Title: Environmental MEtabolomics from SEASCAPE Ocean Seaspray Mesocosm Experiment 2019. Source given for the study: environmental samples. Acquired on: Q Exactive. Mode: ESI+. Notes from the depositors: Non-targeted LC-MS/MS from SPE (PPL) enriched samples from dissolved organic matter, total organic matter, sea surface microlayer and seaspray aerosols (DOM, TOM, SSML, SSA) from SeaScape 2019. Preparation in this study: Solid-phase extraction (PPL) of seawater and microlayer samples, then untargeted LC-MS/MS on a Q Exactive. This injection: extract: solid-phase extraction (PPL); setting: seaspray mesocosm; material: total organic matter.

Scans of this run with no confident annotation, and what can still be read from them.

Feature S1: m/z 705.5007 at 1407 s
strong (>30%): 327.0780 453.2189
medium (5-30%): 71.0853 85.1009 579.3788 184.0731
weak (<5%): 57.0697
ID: Tentative composition C45H70O4P+. Confidence 0.67.
Structure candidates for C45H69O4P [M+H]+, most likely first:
  9% tris(2-nonylphenyl) phosphate, CCCCCCCCCc1ccccc1OP(=O)(Oc1ccccc1CCCCCCCCC)Oc1ccccc1CCCCCCCCC
  7% tris[2-(7-methyloctyl)phenyl] phosphate, CC(C)CCCCCCc1ccccc1OP(=O)(Oc1ccccc1CCCCCCC(C)C)Oc1ccccc1CCCCCCC(C)C
  7% tris(4-nonylphenyl) phosphate, CCCCCCCCCc1ccc(OP(=O)(Oc2ccc(CCCCCCCCC)cc2)Oc2ccc(CCCCCCCCC)cc2)cc1
  4% CCCCCCC(C)(C)c1ccc(OP(=O)(Oc2ccc(C(C)(C)CCCCCC)cc2)Oc2ccc(C(C)(C)CCCCCC)cc2)cc1 (in silico)
  73% none of these
Peak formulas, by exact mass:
  57.0697: C4H9+
  71.0853: C5H11+
  85.1009: C6H13+
  327.0780: C18H16O4P+
  453.2189: C27H34O4P+

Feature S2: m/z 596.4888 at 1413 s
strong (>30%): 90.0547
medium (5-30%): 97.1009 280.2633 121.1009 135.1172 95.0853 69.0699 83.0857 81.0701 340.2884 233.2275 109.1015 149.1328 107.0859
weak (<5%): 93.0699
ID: Tentative composition C35H66NO6+. Confidence 0.51.
Peak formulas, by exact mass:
  69.0699: C5H9+
  81.0701: C6H9+
  83.0857: C6H11+
  93.0699: C7H9+
  95.0853: C7H11+
  97.1009: C7H13+
  107.0859: C8H11+
  109.1015: C8H13+
  121.1009: C9H13+
  135.1172: C10H15+
  149.1328: C11H17+
  280.2633: C18H34NO+

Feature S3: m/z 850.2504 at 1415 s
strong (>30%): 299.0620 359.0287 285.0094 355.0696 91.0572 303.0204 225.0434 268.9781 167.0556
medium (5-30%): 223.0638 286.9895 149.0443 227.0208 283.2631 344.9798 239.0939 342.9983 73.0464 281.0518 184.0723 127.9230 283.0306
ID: Reads as siloxane background ion. Confidence 0.95.

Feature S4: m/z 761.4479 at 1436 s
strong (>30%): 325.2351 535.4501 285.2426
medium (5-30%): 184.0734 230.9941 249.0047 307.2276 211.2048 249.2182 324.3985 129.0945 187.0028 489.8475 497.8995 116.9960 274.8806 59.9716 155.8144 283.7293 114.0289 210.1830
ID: Ion C37H70NaO12S+, likely [M+Na]+ of C37H70O12S; structure open. Likely class: Glycerolipids. A better scan would help confirm this. Confidence 0.87.
Peak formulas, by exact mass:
  184.0734: C9H12O4+•
  211.2048: C14H27O+
  230.9941: C6H8NaO6S+
  249.0047: C6H10NaO7S+
  249.2182: C15H30NaO+
  285.2426: C17H33O3+
  307.2276: C19H31O3+
  325.2351: C17H34NaO4+
  535.4501: C32H64NaO2S+

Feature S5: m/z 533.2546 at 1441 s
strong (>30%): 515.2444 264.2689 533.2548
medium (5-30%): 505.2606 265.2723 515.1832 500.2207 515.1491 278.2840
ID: Tentative composition C33H33N4O3+. Confidence 0.69.
Structure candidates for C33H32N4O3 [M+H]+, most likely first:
  13% C=CC1=C(C)C2=NC1=CC1=NC(=CC3=C(C)C4=C(O)C5(O)C(=O)CCC6C(=C5C4=N3)NC(=C2)C6C)C(CC)=C1C
  87% none of these
Peak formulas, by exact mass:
  505.2606: C32H33N4O2+ loss of CO
  515.2444: C33H31N4O2+ loss of H2O
  533.2548: C33H33N4O3+ (precursor)

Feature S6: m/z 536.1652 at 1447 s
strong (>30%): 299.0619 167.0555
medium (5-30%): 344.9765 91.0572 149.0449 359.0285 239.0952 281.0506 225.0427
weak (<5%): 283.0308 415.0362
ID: Reads as siloxane background ion. Confidence 0.95.

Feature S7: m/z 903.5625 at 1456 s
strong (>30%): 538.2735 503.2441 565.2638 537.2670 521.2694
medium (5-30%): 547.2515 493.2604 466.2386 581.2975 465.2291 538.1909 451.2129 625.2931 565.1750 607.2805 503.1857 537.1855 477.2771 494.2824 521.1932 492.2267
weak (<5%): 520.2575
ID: Tentatively C=Cc1c(C)c2cc3nc(c4c5nc(cc6[nH]c(cc1[nH]2)c(C)c6CC)C(C)=C5C(=O)OC4(O)C(=O)OC)C(CCC(=O)OCC=C(C)CCCC(C)CCCC(C)CCCC(C)C)C3C or a related isomer (C55H74N4O7, [M+H]+). A better scan would help confirm this. Confidence 0.55.
Structure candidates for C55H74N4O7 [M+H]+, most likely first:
  55% C=Cc1c(C)c2cc3nc(c4c5nc(cc6[nH]c(cc1[nH]2)c(C)c6CC)C(C)=C5C(=O)OC4(O)C(=O)OC)C(CCC(=O)OCC=C(C)CCCC(C)CCCC(C)CCCC(C)C)C3C
  45% none of these
Peak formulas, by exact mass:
  451.2129: C28H27N4O2+
  465.2291: C29H29N4O2+
  466.2386: C31H32NO3+
  492.2267: C31H30N3O3+
  493.2604: C31H33N4O2+
  503.1857: C33H27O5+
  521.2694: C35H37O4+
  537.2670: C38H35NO2+•
  538.2735: C38H36NO2+
  565.2638: C30H37N4O7+
  581.2975: C31H41N4O7+
  607.2805: C37H39N2O6+

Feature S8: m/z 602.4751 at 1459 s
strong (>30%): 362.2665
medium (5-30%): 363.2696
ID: Tentative composition C35H65NNaO5+. Confidence 0.60.
Structure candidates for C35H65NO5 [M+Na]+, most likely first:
  13% COC(=O)CNC(=O)CC(CCCCCCCCCCCC(C)C)OC(=O)CCC=CCCCCCCCC(C)C
  87% none of these
Peak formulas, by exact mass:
  362.2665: C20H37NNaO3+
